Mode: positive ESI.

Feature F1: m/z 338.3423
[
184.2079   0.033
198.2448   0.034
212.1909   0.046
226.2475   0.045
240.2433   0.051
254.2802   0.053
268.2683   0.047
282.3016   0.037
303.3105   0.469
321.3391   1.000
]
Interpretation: Tentative composition C22H44NO+. (p = 0.68). RT = 14.1 min

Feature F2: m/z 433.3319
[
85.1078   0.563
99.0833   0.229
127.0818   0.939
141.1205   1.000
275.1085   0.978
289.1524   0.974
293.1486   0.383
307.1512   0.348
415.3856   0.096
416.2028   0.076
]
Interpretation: Tentative composition C27H45O4+. A better scan would help confirm this. Some main peaks are unassigned, so the spectrum may be mixed. RT = 14.1 min

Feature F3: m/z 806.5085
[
152.0072   0.065 (C3H3N3NaO3+)
219.1750   0.052 (C15H23O+)
241.1571   0.050 (C15H22NaO+)
370.1750   0.251 (C18H25N3NaO4+)
588.3431   0.182
806.5099   1.000 (C48H69N3NaO6+ (precursor))
]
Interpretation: [M+Na]+ of C48H69N3O6; a weak lead is CC(C)Cc1cc(Cn2c(=O)n(Cc3cc(CC(C)C)c(O)c(C(C)(C)C)c3)c(=O)n(Cc3cc(CC(C)C)c(O)c(C(C)(C)C)c3)c2=O)cc(C(C)(C)C)c1O or something close to it. Likely class: Benzene and substituted derivatives. (p = 0.51). RT = 14.2 min.
Structure candidates for C48H69N3O6 [M+Na]+, most likely first: 30% Irganox 3114, CC(C)(C)c1cc(Cn2c(=O)n(Cc3cc(C(C)(C)C)c(O)c(C(C)(C)C)c3)c(=O)n(Cc3cc(C(C)(C)C)c(O)c(C(C)(C)C)c3)c2=O)cc(C(C)(C)C)c1O | 3% CC(C)Cc1cc(Cn2c(=O)n(Cc3cc(CC(C)C)c(O)c(C(C)(C)C)c3)c(=O)n(Cc3cc(CC(C)C)c(O)c(C(C)(C)C)c3)c2=O)cc(C(C)(C)C)c1O | 67% none of these

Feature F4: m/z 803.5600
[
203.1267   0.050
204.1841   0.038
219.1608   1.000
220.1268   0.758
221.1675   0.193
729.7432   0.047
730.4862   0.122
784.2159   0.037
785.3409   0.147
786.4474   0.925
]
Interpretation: Tentative composition C48H73N4O6+. The selected precursor is its M+2 isotope peak. RT = 14.2 min

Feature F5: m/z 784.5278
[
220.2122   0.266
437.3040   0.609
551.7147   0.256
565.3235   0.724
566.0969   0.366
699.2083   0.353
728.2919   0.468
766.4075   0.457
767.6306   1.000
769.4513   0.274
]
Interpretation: Tentative composition C48H70N3O6+. Another ion of the same compound would help confirm this. Some main peaks are unassigned, so the spectrum may be mixed. RT = 14.2 min

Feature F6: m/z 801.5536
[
203.1846   0.053
219.1461   1.000 (C8H19N4O3+)
560.3058   0.036
728.3165   0.109
783.4218   0.062
784.3939   0.525
]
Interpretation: Tentatively Irganox 3114, CC(C)(C)c1cc(Cn2c(=O)n(Cc3cc(C(C)(C)C)c(O)c(C(C)(C)C)c3)c(=O)n(Cc3cc(C(C)(C)C)c(O)c(C(C)(C)C)c3)c2=O)cc(C(C)(C)C)c1O (C48H69N3O6, [M+NH4]+). Likely class: Benzene and substituted derivatives. A better scan would help confirm this. (p = 0.62). RT = 14.2 min.
Structure candidates for C48H69N3O6 [M+NH4]+, most likely first: 62% Irganox 3114, CC(C)(C)c1cc(Cn2c(=O)n(Cc3cc(C(C)(C)C)c(O)c(C(C)(C)C)c3)c(=O)n(Cc3cc(C(C)(C)C)c(O)c(C(C)(C)C)c3)c2=O)cc(C(C)(C)C)c1O | 38% none of these

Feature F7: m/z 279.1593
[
149.0237   1.000 (C8H5O3+)
279.1566   0.084 (C16H23O4+ (precursor))
]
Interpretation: C16H23O4+; most likely C16H22O4 as [M+H]+. No structure assigned. Likely class: Benzene and substituted derivatives. (p = 0.78). RT = 14.3 min.
Structure candidates for C16H22O4 [M+H]+, most likely first: 30% Dibutyl phthalate, CCCCOC(=O)c1ccccc1C(=O)OCCCC | 7% Diisobutyl phthalate, CC(C)COC(=O)c1ccccc1C(=O)OCC(C)C | 7% Octyl hydrogen phthalate, CCCCCCCCOC(=O)c1ccccc1C(=O)O | 56% none of these

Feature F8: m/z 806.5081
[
152.0071   0.053 (C3H3N3NaO3+)
219.1748   0.046 (C15H23O+)
241.1568   0.042 (C15H22NaO+)
370.1747   0.219 (C18H25N3NaO4+)
588.3425   0.164
806.5092   1.000 (C48H69N3NaO6+ (precursor))
]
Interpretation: [M+Na]+ of C48H69N3O6; a weak lead is CC(C)Cc1cc(Cn2c(=O)n(Cc3cc(CC(C)C)c(O)c(C(C)(C)C)c3)c(=O)n(Cc3cc(CC(C)C)c(O)c(C(C)(C)C)c3)c2=O)cc(C(C)(C)C)c1O or something close to it. Likely class: Benzene and substituted derivatives. (p = 0.51). RT = 14.3 min.
Structure candidates for C48H69N3O6 [M+Na]+, most likely first: 30% Irganox 3114, CC(C)(C)c1cc(Cn2c(=O)n(Cc3cc(C(C)(C)C)c(O)c(C(C)(C)C)c3)c(=O)n(Cc3cc(C(C)(C)C)c(O)c(C(C)(C)C)c3)c2=O)cc(C(C)(C)C)c1O | 3% CC(C)Cc1cc(Cn2c(=O)n(Cc3cc(CC(C)C)c(O)c(C(C)(C)C)c3)c(=O)n(Cc3cc(CC(C)C)c(O)c(C(C)(C)C)c3)c2=O)cc(C(C)(C)C)c1O | 67% none of these

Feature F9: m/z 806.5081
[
241.1724   0.062
370.1645   0.434
588.3698   1.000 (C37H50NO5+)
]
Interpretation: C48H69N3NaO6+; most likely C48H69N3O6 as [M+Na]+. No structure assigned. Likely class: Benzene and substituted derivatives. A better scan would help confirm this. (p = 0.75). RT = 14.3 min.
Structure candidates for C48H69N3O6 [M+Na]+, most likely first: 30% Irganox 3114, CC(C)(C)c1cc(Cn2c(=O)n(Cc3cc(C(C)(C)C)c(O)c(C(C)(C)C)c3)c(=O)n(Cc3cc(C(C)(C)C)c(O)c(C(C)(C)C)c3)c2=O)cc(C(C)(C)C)c1O | 70% none of these

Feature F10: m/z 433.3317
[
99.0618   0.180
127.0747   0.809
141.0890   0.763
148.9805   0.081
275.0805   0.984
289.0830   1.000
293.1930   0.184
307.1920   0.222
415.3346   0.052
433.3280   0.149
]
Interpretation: Tentative composition C27H45O4+. A better scan would help confirm this. Some main peaks are unassigned, so the spectrum may be mixed. RT = 14.5 min

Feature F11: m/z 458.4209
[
156.1550   0.074
174.1271   0.598
325.3119   1.000 (C21H41O2+)
325.9917   0.033
440.4016   0.112
441.3269   0.031
]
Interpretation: Tentative composition C27H56NO4+. A better scan would help confirm this. (p = 0.89). RT = 14.5 min

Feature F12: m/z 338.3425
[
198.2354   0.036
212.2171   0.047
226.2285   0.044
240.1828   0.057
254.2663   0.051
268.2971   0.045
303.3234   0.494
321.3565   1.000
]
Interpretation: The ion is C22H44NO+. A better scan would help confirm this. Some main peaks are unassigned, so the spectrum may be mixed. RT = 14.6 min

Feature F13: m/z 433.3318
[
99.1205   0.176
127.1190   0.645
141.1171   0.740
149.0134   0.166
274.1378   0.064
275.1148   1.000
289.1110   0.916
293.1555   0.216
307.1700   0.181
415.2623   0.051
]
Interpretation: Tentative composition C27H45O4+. A better scan would help confirm this. Some main peaks are unassigned, so the spectrum may be mixed. RT = 14.7 min

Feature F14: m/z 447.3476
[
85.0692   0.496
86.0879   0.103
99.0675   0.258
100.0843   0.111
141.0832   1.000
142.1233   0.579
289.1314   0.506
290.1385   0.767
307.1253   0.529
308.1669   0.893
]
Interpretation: Tentative composition C28H47O4+. A better scan would help confirm this. Some main peaks are unassigned, so the spectrum may be mixed. RT = 14.7 min

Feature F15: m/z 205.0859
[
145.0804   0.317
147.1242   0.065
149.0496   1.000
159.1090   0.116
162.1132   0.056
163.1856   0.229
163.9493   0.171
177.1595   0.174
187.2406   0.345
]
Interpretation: Tentative composition C12H13O3+. A better scan would help confirm this. Some main peaks are unassigned, so the spectrum may be mixed. RT = 14.8 min

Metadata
Organism or sample type: Homo sapiens
Instrument: LTQ Velos ETD
Method: lipidomics LC-MS/MS positive mode
Clinical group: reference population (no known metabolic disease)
Material: cerebrospinal fluid
Dataset: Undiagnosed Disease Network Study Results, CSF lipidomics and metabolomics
